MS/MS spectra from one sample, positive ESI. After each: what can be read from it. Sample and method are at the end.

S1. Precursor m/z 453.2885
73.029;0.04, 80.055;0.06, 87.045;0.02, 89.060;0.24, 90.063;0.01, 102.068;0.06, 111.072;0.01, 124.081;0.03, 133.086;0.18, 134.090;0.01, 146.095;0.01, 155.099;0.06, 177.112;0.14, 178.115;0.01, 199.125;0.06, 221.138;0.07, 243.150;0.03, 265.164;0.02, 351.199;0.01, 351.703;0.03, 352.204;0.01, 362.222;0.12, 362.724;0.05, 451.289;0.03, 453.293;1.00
Neutral losses: C3H9NO2 to 362.222. Fragments with one fitting formula: 89.060 C4H9O2+, 87.045 C4H7O2+, 73.029 C3H5O2+. Possible markers: 89.060 (polyethylene glycol unit). It comes off at 13.4 min.

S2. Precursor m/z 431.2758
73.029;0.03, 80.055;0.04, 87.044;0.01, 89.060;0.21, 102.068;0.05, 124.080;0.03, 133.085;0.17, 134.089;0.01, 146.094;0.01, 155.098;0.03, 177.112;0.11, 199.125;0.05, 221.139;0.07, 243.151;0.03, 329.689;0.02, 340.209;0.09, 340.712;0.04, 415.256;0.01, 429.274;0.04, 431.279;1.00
Fragments with one fitting formula: 89.060 C4H9O2+, 87.044 C4H7O2+, 73.029 C3H5O2+. Possible markers: 89.060 (polyethylene glycol unit). It comes off at 13.4 min.

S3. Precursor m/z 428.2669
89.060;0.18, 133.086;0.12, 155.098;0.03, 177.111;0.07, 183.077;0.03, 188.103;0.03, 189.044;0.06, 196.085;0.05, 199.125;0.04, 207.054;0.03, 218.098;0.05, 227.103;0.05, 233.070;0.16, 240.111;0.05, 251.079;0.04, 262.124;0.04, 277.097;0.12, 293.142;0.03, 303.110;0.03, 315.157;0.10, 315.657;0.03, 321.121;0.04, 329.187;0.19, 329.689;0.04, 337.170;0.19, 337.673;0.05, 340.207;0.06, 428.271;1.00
Fragments with one fitting formula: 89.060 C4H9O2+. Possible markers: 89.060 (polyethylene glycol unit). It comes off at 13.4 min.

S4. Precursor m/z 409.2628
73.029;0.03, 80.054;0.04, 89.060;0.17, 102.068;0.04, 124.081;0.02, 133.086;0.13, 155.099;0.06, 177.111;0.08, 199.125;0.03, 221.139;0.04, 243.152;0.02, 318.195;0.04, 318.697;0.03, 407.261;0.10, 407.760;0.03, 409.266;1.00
Fragments with one fitting formula: 89.060 C4H9O2+, 73.029 C3H5O2+. Possible markers: 89.060 (polyethylene glycol unit). It comes off at 13.5 min.

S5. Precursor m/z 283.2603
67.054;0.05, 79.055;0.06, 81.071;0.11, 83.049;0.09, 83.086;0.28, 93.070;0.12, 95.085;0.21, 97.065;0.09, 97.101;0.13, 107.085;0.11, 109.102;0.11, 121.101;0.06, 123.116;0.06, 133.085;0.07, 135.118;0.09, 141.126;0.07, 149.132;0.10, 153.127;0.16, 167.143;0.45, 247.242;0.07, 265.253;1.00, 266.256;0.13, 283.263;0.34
Tentative composition C18H35O2+. Confidence 0.65. It comes off at 13.5 min.
Assigned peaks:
  67.054: C5H7+
  79.055: C6H7+
  81.071: C6H9+
  83.049: C5H7O+
  83.086: C6H11+
  93.070: C7H9+ (C11H26O2 lost)
  95.085: C7H11+ (C11H24O2 lost)
  97.065: C6H9O+ (C12H26O lost)
  97.101: C7H13+ (C11H22O2 lost)
  107.085: C8H11+ (C10H24O2 lost)
  109.102: C8H13+ (C10H22O2 lost)
  121.101: C9H13+ (C9H22O2 lost)
  123.116: C9H15+ (C9H20O2 lost)
  135.118: C10H15+ (C8H20O2 lost)
  141.126: C9H17O+ (C9H18O lost)
  149.132: C11H17+ (C7H18O2 lost)
  153.127: C10H17O+ (C8H18O lost)
  167.143: C11H19O+ (C7H16O lost)
  247.242: C18H31+ (2 H2O lost)
  265.253: C18H33O+ (H2O lost)
  283.263: C18H35O2+ (precursor)

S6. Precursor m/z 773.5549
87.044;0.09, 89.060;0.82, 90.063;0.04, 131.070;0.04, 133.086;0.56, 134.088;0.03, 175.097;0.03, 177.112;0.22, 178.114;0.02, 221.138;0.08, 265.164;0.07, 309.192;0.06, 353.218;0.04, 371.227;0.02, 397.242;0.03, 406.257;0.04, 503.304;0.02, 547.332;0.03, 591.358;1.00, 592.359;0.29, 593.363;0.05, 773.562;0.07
Fragments with one fitting formula: 89.060 C4H9O2+, 87.044 C4H7O2+. Possible markers: 89.060 (polyethylene glycol unit). It comes off at 13.5 min.

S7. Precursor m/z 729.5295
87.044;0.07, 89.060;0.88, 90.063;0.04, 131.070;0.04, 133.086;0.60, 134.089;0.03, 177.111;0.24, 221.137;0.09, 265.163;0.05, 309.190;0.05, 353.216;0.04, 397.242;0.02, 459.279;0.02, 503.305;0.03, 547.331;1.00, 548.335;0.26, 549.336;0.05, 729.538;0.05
Ion C37H77O13+, likely [M+H]+ of C37H76O13; structure open. Class: Organooxygen compounds. Confidence 0.83. It comes off at 13.5 min.
Candidates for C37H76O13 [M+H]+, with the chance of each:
  CCCCCCCCCCCC(C)OCCOCCOCCOCCOCCOCCOCCOCCOCCOCCOCCOCCO (in silico) (12%)
  CCCCCCCCCCCCCOCCOCCOCCOCCOCCOCCOCCOCCOCCOCCOCCOCCO (8%)
  CCCCCCCC(CCCCC)OCCOCCOCCOCCOCCOCCOCCOCCOCCOCCOCCOCCO (4%)
  CCCCCCC(CCCCC)COCCOCCOCCOCCOCCOCCOCCOCCOCCOCCOCCOCCO (3%)
  other (73%)
Assigned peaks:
  87.044: C4H7O2+
  89.060: C4H9O2+
  133.086: C6H13O3+
  177.111: C8H17O4+
  221.137: C10H21O5+
  265.163: C12H25O6+
  309.190: C14H29O7+
  547.331: C24H51O13+ (C13H26 lost)
  729.538: C37H77O13+ (precursor)

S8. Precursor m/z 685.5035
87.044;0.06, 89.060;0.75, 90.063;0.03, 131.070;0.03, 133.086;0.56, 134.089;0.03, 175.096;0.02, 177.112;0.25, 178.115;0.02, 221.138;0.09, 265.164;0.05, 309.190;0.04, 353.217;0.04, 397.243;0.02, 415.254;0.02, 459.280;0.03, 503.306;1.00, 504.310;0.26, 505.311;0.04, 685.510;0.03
Ion C35H73O12+, likely [M+H]+ of C35H72O12; structure open. Class: Organooxygen compounds. Confidence 0.86. It comes off at 13.5 min.
Candidates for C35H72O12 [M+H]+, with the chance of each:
  CCCCCCCCCCCCCOCCOCCOCCOCCOCCOCCOCCOCCOCCOCCOCCO (13%)
  CCCCCCCCCCCC(C)OCCOCCOCCOCCOCCOCCOCCOCCOCCOCCOCCO (in silico) (8%)
  other (79%)
Assigned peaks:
  87.044: C4H7O2+
  89.060: C4H9O2+
  133.086: C6H13O3+
  177.112: C8H17O4+
  221.138: C10H21O5+
  265.164: C12H25O6+
  503.306: C22H47O12+ (C13H26 lost)
  685.510: C35H73O12+ (precursor)

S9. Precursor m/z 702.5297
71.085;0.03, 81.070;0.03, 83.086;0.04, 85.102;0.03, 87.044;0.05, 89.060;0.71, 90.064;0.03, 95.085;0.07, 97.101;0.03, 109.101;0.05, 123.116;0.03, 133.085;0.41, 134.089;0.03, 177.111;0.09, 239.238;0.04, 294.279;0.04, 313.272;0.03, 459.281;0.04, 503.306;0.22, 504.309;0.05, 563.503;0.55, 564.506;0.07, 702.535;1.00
Ion C35H76NO12+, likely [M+NH4]+ of C35H72O12; structure open. Class: Organooxygen compounds. Confidence 0.81. It comes off at 13.6 min.
Candidates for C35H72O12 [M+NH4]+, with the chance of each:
  CCCCCCCCCCCCCOCCOCCOCCOCCOCCOCCOCCOCCOCCOCCOCCO (46%)
  CC(C)CCCCCCCCCCOCCOCCOCCOCCOCCOCCOCCOCCOCCOCCOCCO (4%)
  other (50%)
Assigned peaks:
  81.070: C6H9+
  83.086: C6H11+
  85.102: C6H13+
  87.044: C4H7O2+
  89.060: C4H9O2+
  95.085: C7H11+
  109.101: C8H13+
  133.085: C6H13O3+
  177.111: C8H17O4+
  239.238: C16H31O+
  294.279: C19H36NO+
  313.272: C19H37O3+
  459.281: C20H43O11+
  503.306: C22H47O12+ (C13H29N lost)
  702.535: C35H76NO12+ (precursor)

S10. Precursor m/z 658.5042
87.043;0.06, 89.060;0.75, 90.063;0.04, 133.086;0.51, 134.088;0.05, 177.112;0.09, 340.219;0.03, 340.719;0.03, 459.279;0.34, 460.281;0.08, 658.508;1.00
Ion C33H72NO11+, likely [M+NH4]+ of C33H68O11; structure open. Class: Organooxygen compounds. Confidence 0.78. It comes off at 13.6 min.
Candidates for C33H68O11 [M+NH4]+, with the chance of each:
  C13-Alcohol-10-ethoxylate, CCCCCCCCCCCCCOCCOCCOCCOCCOCCOCCOCCOCCOCCOCCO (23%)
  CCCCCCCCCCCC(C)OCCOCCOCCOCCOCCOCCOCCOCCOCCOCCO (20%)
  CC(C)CCCCCCCCCCOCCOCCOCCOCCOCCOCCOCCOCCOCCOCCO (5%)
  other (52%)
Assigned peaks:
  87.043: C4H7O2+
  89.060: C4H9O2+
  133.086: C6H13O3+
  177.112: C8H17O4+
  459.279: C20H43O11+ (C13H29N lost)
  658.508: C33H72NO11+ (precursor)

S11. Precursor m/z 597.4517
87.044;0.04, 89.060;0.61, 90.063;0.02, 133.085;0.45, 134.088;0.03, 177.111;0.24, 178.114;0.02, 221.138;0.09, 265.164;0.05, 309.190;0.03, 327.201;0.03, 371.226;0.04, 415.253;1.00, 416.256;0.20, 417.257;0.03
Ion C31H65O10+, likely [M+H]+ of C31H64O10; structure open. Confidence 0.82. It comes off at 13.6 min.
Candidates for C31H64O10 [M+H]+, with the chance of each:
  CCCCCCCC(CCCCC)OCCOCCOCCOCCOCCOCCOCCOCCOCCO (7%)
  CCCCCCCCCCCC(C)OCCOCCOCCOCCOCCOCCOCCOCCOCCO (in silico) (6%)
  CCCCCCCCCCCCCOCCOCCOCCOCCOCCOCCOCCOCCOCCO (5%)
  other (82%)
Assigned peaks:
  89.060: C4H9O2+
  133.085: C6H13O3+
  177.111: C8H17O4+
  221.138: C10H21O5+
  265.164: C12H25O6+
  415.253: C18H39O10+ (C13H26 lost)

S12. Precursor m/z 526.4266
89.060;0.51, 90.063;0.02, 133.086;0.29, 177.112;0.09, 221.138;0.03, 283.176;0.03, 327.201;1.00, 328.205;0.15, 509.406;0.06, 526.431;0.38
Ion C27H60NO8+, likely [M+NH4]+ of C27H56O8; structure open. Confidence 0.90. It comes off at 13.7 min.
Assigned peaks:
  327.201: C14H31O8+ (C13H29N lost)
  509.406: C27H57O8+ (NH3 lost)
  526.431: C27H60NO8+ (precursor)

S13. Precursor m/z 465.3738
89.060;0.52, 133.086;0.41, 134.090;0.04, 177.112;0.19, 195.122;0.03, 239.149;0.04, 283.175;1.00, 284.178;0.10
Ion C25H53O7+, likely [M+H]+ of C25H52O7; structure open. A better scan would help confirm this. Confidence 0.87. It comes off at 13.8 min.
Candidates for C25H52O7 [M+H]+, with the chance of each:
  CCCCCCCCCCCCCOCCOCCOCCOCCOCCOCCO (28%)
  CC(C)CCCCCCCCCCOCCOCCOCCOCCOCCOCCO (11%)
  other (61%)
Assigned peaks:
  239.149: C10H23O6+
  283.175: C12H27O7+ (C13H26 lost)

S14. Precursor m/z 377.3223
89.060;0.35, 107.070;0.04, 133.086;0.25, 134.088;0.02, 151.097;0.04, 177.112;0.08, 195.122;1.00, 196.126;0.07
Tentatively 2-[2-[2-(2-tridecoxyethoxy)ethoxy]ethoxy]ethanol, CCCCCCCCCCCCCOCCOCCOCCOCCO or a related isomer (C21H44O5, [M+H]+). Class: Organooxygen compounds. Confidence 0.55. It comes off at 13.8 min.
Candidates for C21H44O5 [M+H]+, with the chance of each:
  2-[2-[2-(2-tridecoxyethoxy)ethoxy]ethoxy]ethanol, CCCCCCCCCCCCCOCCOCCOCCOCCO (55%)
  other (45%)
Assigned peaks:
  151.097: C6H15O4+
  195.122: C8H19O5+ (C13H26 lost)

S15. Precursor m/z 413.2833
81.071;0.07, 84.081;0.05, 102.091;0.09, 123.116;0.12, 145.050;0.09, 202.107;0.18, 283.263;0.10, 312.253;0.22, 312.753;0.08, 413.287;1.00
Fragments with one fitting formula: 84.081 C5H10N+, 81.071 C6H9+. Possible markers: 84.081 (lysine or pipecolate immonium). It comes off at 13.9 min.

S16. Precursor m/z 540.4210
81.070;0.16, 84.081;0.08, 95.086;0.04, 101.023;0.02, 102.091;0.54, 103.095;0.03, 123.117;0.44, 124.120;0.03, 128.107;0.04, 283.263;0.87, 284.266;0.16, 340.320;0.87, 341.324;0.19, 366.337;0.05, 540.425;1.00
Ion C31H58NO6+, likely [M+H]+ of C31H57NO6; structure open. Confidence 0.84. It comes off at 13.9 min.
Candidates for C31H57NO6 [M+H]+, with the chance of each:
  CCCCCCCCCCCCCCCC(=O)OCCN1C(C)(C)CC(OC(=O)CCC(=O)O)CC1(C)C (in silico) (18%)
  other (82%)
Assigned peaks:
  81.070: C6H9+
  84.081: C5H10N+
  95.086: C7H11+
  102.091: C5H12NO+
  123.117: C9H15+
  128.107: C7H14NO+
  283.263: C18H35O2+
  340.320: C21H42NO2+
  366.337: C23H44NO2+ (C8H14O4 lost)
  540.425: C31H58NO6+ (precursor)

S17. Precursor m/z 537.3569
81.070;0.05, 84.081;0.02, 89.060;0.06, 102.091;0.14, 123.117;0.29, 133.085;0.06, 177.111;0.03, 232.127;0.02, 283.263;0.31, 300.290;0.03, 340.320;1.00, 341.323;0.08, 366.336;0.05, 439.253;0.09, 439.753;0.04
Fragments with one fitting formula: 123.117 C9H15+, 89.060 C4H9O2+, 81.070 C6H9+. It comes off at 14.0 min.

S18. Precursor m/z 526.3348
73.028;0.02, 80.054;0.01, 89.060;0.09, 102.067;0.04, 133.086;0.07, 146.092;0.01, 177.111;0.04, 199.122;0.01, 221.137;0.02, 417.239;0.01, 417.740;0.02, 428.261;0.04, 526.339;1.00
Fragments with one fitting formula: 89.060 C4H9O2+, 73.028 C3H5O2+. Possible markers: 89.060 (polyethylene glycol unit). It comes off at 14.0 min.

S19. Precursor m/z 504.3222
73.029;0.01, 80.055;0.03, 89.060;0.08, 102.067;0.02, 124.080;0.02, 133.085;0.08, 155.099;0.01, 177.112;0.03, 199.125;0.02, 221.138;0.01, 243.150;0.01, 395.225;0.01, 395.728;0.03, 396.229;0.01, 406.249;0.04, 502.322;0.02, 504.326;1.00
Fragments with one fitting formula: 89.060 C4H9O2+, 73.029 C3H5O2+. Possible markers: 89.060 (polyethylene glycol unit). It comes off at 14.0 min.

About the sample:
Organism: Burkholderia
Instrument: impact
Preparation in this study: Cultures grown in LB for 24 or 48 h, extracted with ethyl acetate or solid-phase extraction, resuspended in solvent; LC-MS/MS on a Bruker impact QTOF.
Time: 48 h
Extract: ethyl acetate
Medium: LB
Data set: Burkholderia trimethoprim LB
